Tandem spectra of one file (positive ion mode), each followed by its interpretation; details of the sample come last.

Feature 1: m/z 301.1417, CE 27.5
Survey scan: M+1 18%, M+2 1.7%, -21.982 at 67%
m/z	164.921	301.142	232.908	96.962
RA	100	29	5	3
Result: Composition C16H22NaO4+; not identified further. Another ion of the same compound would help confirm this. Some main peaks are unassigned, so the spectrum may be mixed. Eluted at 878 s.

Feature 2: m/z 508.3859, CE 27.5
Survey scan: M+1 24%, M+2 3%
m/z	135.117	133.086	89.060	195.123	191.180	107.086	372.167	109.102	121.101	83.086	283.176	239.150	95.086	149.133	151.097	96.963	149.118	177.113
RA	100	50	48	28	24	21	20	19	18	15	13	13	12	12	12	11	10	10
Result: Ion C26H54NO8+, likely [M+NH4]+ of C26H50O8; structure open. Eluted at 879 s.
Peak formulas, by exact mass: 283.176 C12H27O7+ | 239.150 C10H23O6+ | 195.123 C8H19O5+ | 191.180 C14H23+ | 177.113 C8H17O4+ | 151.097 C6H15O4+ | 149.133 C11H17+ | 149.118 C7H17O3+ | 135.117 C10H15+ | 133.086 C6H13O3+ | 121.101 C9H13+ | 109.102 C8H13+ | 107.086 C8H11+ | 95.086 C7H11+ | 89.060 C4H9O2+ | 83.086 C6H11+

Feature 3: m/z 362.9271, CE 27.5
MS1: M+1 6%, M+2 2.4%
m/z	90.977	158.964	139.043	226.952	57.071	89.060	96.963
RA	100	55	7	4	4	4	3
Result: Probably not a sample metabolite as such: salt cluster ion, C5H5O10Na6+. Eluted at 878 s.

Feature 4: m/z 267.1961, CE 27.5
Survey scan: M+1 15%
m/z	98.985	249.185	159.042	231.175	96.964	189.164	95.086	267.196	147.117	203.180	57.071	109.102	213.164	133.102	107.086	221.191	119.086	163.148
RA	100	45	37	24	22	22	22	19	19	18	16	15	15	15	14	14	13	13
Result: Composition C16H27O3+; not identified further. Eluted at 880 s.
Peak formulas, by exact mass: 267.196 precursor | 249.185 C16H25O2+ | 231.175 C16H23O+ | 221.191 C15H25O+ | 213.164 C16H21+ | 203.180 C15H23+ | 189.164 C14H21+ | 163.148 C12H19+ | 147.117 C11H15+ | 133.102 C10H13+ | 119.086 C9H11+ | 109.102 C8H13+ | 107.086 C8H11+ | 95.086 C7H11+ | 57.071 C4H9+

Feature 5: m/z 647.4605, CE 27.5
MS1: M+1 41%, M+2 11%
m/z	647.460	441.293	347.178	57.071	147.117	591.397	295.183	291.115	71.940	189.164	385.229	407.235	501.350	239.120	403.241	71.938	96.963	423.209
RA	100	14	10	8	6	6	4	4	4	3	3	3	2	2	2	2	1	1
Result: Tentatively Irgafos 168, CC(C)(C)c1ccc(OP(Oc2ccc(C(C)(C)C)cc2C(C)(C)C)Oc2ccc(C(C)(C)C)cc2C(C)(C)C)c(C(C)(C)C)c1 (C42H63O3P, [M+H]+). Eluted at 877 s.
Peak formulas, by exact mass: 647.460 precursor | 591.397 C38H56O3P+ | 501.350 C31H50O3P+ | 423.209 C26H32O3P+ | 403.241 C24H36O3P+ | 347.178 C20H28O3P+ | 291.115 C16H20O3P+ | 189.164 C14H21+ | 147.117 C11H15+ | 57.071 C4H9+
Chance of each structure for C42H63O3P [M+H]+: Irgafos 168, CC(C)(C)c1ccc(OP(Oc2ccc(C(C)(C)C)cc2C(C)(C)C)Oc2ccc(C(C)(C)C)cc2C(C)(C)C)c(C(C)(C)C)c1, p=0.61 | tris(3,5-ditert-butylphenyl) phosphite, CC(C)(C)c1cc(OP(Oc2cc(C(C)(C)C)cc(C(C)(C)C)c2)Oc2cc(C(C)(C)C)cc(C(C)(C)C)c2)cc(C(C)(C)C)c1, p=0.07 | other, p=0.32

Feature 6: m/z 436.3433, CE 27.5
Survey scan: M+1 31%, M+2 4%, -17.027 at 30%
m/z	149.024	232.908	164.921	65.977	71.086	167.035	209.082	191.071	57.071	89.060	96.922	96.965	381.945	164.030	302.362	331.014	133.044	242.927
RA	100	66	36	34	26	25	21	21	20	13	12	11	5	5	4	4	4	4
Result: Tentatively Diisononyl phthalate, CC(C)CCCCCCOC(=O)c1ccccc1C(=O)OCCCCCCC(C)C or a related isomer (C26H42O4, [M+NH4]+). Eluted at 878 s.
Peak formulas, by exact mass: 209.082 C11H13O4+ | 191.071 C11H11O3+ | 167.035 C8H7O4+ | 149.024 C8H5O3+ | 71.086 C5H11+ | 57.071 C4H9+
Chance of each structure for C26H42O4 [M+NH4]+: Diisononyl phthalate, CC(C)CCCCCCOC(=O)c1ccccc1C(=O)OCCCCCCC(C)C, p=0.26 | 3-O-pentadecyl 1-O-propyl benzene-1,3-dicarboxylate, CCCCCCCCCCCCCCCOC(=O)c1cccc(C(=O)OCCC)c1, p=0.03 | Dinonyl phthalate, CCCCCCCCCOC(=O)c1ccccc1C(=O)OCCCCCCCCC, p=0.03 | Octyl decyl phthalate, CCCCCCCCCCOC(=O)c1ccccc1C(=O)OCCCCCCCC, p=0.03 | other, p=0.65

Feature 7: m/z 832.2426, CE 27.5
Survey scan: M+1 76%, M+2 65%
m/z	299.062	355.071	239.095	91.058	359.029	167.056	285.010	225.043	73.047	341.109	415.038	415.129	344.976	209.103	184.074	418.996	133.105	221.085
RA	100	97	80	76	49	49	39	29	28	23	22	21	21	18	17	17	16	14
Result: Likely siloxane background ion. Eluted at 877 s.

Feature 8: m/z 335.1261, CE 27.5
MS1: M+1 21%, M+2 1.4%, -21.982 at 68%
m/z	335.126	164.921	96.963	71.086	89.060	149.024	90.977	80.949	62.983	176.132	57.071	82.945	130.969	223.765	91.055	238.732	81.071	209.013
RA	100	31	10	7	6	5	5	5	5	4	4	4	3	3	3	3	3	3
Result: Composition C19H20NaO4+; not identified further. Another ion of the same compound would help confirm this. Eluted at 881 s.

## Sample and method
Source: Homo sapiens
Mass spectrometer: Thermo Q Exactive Orbitrap
Preparation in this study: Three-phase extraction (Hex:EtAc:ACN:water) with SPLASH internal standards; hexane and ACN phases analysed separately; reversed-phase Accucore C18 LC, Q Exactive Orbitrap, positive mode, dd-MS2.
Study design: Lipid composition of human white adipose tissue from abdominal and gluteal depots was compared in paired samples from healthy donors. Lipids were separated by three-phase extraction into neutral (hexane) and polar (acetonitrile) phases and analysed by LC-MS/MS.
Material: adipose tissue
Extract: acetonitrile phase (polar lipids)
Clinical group: healthy
Sample metadata: sample source: Gluteal WAT
Project: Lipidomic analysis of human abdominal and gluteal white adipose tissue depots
